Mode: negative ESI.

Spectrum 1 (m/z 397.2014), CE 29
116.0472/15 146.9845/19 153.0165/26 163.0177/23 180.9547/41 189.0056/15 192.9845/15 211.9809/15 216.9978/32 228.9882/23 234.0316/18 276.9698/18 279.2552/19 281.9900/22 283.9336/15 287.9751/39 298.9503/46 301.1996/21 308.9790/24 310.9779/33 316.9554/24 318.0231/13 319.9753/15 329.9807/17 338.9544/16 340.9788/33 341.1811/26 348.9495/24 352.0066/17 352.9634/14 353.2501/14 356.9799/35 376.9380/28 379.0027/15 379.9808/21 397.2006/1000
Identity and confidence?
Tentative composition C22H26FN4O2-. Elutes at 7.5 min.

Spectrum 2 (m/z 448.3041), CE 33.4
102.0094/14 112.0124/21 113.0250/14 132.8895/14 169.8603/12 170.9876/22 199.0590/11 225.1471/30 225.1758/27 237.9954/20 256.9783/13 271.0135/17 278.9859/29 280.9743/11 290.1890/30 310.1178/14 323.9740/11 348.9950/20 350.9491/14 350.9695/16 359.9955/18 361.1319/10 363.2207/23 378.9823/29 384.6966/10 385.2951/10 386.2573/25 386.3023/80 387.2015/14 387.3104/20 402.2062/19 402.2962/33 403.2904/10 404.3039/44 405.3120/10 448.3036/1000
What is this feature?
Tentative composition C26H42NO5-. Elutes at 7.5 min.

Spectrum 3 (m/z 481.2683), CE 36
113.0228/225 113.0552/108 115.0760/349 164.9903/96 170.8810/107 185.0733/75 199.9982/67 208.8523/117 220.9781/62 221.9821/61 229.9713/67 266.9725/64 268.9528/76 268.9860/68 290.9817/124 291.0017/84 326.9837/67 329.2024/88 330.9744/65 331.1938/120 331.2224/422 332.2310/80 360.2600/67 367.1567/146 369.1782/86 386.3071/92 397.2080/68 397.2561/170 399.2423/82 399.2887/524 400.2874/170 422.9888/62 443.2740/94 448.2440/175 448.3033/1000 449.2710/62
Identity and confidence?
Low-mass fragments fit 115.0760 C6H11O2-, 113.0228 C5H5O3-. Often a marker: 113.0228 (hexuronic acid or hexose fragment); isomers are possible. No formula scored well. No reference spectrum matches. Elutes at 7.6 min.

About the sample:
Source: Homo sapiens
MS platform: Agilent 6550 QTOF
Material: follicular fluid
Method: RPLC negative mode
Sample: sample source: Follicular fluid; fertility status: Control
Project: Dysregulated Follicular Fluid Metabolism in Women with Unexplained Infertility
